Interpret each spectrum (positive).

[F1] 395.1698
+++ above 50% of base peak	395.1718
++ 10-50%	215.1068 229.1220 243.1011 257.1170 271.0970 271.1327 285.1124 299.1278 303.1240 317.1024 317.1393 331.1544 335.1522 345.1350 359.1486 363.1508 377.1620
Losses from the precursor: 2 H2O to 359.1486, CH2O2 + H2O to 331.1544, C6H12O6 to 215.1068. C20H27O8+; most likely C20H26O8 as [M+H]+. No structure assigned. It comes off at 6.0 min.

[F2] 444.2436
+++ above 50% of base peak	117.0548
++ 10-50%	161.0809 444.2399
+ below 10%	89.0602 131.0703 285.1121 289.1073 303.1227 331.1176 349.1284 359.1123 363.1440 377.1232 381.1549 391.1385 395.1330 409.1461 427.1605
Main product ions: 161.0809 C7H13O4+, 131.0703 C6H11O3+, 117.0548 C5H9O3+, 89.0602 C4H9O2+. Tentatively COC(=O)COCCOCCOCCOCCOCCOCCOCC(=O)OC or a related isomer (C18H34O11, [M+NH4]+). Likely class: Carboxylic acids and derivatives. It comes off at 6.0 min.
Chance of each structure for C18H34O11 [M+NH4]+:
  COC(=O)COCCOCCOCCOCCOCCOCCOCC(=O)OC: 34%
  O=C(O)CCOCCOCCOCCOCCOCCOCCOCCC(=O)O: 4%
  not listed: 62%

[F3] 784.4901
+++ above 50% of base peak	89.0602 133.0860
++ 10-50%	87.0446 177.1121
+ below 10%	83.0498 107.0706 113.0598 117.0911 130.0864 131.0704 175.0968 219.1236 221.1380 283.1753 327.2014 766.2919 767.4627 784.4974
[M+NH4]+ of C34H70O18, probably HO-PEG17-OH, OCCOCCOCCOCCOCCOCCOCCOCCOCCOCCOCCOCCOCCOCCOCCOCCOCCO. Likely class: Organooxygen compounds. It comes off at 5.9 min.
Chance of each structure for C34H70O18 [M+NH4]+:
  HO-PEG17-OH, OCCOCCOCCOCCOCCOCCOCCOCCOCCOCCOCCOCCOCCOCCOCCOCCOCCO: 87%
  not listed: 13%

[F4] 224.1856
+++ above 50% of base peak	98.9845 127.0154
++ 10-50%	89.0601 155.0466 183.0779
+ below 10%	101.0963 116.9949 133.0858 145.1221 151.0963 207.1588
Fragment formulas: 207.1588 C10H23O4+, 151.0963 C6H15O4+, 89.0601 C4H9O2+. Ion formula C10H26NO4+; adduct and structure open. Some main peaks are unassigned, so the spectrum may be mixed. It comes off at 6.0 min.

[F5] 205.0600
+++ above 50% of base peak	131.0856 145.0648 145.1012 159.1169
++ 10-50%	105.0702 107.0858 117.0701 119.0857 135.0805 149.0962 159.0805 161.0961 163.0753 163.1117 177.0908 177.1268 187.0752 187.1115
Ion formula C6H15NaO4P+; adduct and structure open. This ion alone may not settle the call. Some main peaks are unassigned, so the spectrum may be mixed. It comes off at 6.0 min.

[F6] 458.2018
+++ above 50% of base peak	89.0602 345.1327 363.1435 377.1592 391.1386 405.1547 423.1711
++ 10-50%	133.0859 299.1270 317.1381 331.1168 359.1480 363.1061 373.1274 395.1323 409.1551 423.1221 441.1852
Fragment formulas: 405.1547 C21H25O8+, 391.1386 C20H23O8+, 89.0602 C4H9O2+. C21H32NO10+; most likely C21H28O10 as [M+NH4]+. No structure assigned. It comes off at 5.9 min.

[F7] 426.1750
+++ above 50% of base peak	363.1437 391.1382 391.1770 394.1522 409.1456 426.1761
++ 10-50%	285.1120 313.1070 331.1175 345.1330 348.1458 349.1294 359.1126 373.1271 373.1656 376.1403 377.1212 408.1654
Losses from the precursor: H2O to 408.1654, H2O + NH3 to 391.1382. Ion formula C20H28NO9+; adduct and structure open. It comes off at 5.8 min.

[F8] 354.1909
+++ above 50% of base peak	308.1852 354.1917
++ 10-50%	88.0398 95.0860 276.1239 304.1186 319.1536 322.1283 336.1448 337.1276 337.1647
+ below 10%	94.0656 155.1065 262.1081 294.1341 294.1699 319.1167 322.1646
Losses from the precursor: NH3 to 337.1647, H2O + NH3 to 319.1536, CH2O2 to 308.1852, C2H4O2 to 294.1699. C18H28NO6+; most likely C18H27NO6 as [M+H]+. No structure assigned. It comes off at 5.9 min.

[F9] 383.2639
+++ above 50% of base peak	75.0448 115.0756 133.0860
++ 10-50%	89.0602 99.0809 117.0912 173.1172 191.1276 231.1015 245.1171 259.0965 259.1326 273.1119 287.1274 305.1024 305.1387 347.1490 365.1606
C18H39O8+; most likely C18H38O8 as [M+H]+. No structure assigned. It comes off at 6.0 min.

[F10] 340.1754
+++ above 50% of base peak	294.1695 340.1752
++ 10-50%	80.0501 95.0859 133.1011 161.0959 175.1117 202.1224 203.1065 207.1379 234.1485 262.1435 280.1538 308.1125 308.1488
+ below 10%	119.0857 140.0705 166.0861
Losses from the precursor: CH4O to 308.1488, CH2O2 to 294.1695, C2H4O2 to 280.1538. Assigned ions: 175.1117 C12H15O+, 95.0859 C7H11+. C17H26NO6+; most likely C17H25NO6 as [M+H]+. No structure assigned. Likely class: Carboxylic acids and derivatives. It comes off at 5.8 min.

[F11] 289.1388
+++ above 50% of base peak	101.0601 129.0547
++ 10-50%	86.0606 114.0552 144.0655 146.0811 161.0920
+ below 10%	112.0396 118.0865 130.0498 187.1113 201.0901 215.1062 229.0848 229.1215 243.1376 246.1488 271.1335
Losses from the precursor: C8H13NO5 to 86.0606. Tentative composition C12H21N2O6+. It comes off at 6.0 min.

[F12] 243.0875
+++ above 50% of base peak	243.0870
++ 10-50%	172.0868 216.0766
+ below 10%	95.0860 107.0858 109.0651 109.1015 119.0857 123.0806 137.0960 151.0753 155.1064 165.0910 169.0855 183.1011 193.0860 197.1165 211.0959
Losses from the precursor: HCN to 216.0766. Likely lumichrome, Cc1cc2nc3[nH]c(=O)[nH]c(=O)c3nc2cc1C or a close isomer (C12H10N4O2, [M+H]+). It comes off at 5.9 min.

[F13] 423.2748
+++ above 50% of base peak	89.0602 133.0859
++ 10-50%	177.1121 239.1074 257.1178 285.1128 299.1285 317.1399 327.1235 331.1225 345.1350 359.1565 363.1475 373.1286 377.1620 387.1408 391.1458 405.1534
By mass alone: 133.0859 C6H13O3+, 89.0602 C4H9O2+. It comes off at 6.0 min.

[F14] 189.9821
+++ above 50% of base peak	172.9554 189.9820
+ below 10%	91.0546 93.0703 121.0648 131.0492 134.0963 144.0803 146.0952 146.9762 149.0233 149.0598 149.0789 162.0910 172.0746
Losses from the precursor: NH3 to 172.9554. Tentative composition C7H6Cl2NO+. The call may need more than this one scan. It comes off at 6.0 min.

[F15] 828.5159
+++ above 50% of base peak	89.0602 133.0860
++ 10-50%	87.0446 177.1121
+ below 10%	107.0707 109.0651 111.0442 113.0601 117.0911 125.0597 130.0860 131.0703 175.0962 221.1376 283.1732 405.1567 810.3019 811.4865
Peaks explained: 177.1121 C8H17O4+, 133.0860 C6H13O3+, 89.0602 C4H9O2+, 87.0446 C4H7O2+. Tentatively OCCOCCOCCOCCOCCOCCOCCOCCOCCOCCOCCOCCOCCOCCOCCOCCOCCOCCO (C36H74O19, [M+NH4]+). Likely class: Organooxygen compounds. It comes off at 6.0 min.
Chance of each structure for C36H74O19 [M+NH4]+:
  OCCOCCOCCOCCOCCOCCOCCOCCOCCOCCOCCOCCOCCOCCOCCOCCOCCOCCO: 68%
  not listed: 32%

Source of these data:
Species named by the depositors: Microbiota
MS platform: Q Exactive
Run details: method: Q Exactive; material: coral reef dissolved organic matter
Title: 190325 TX CU18 MCSMAC MeOH H20 FA
Accession: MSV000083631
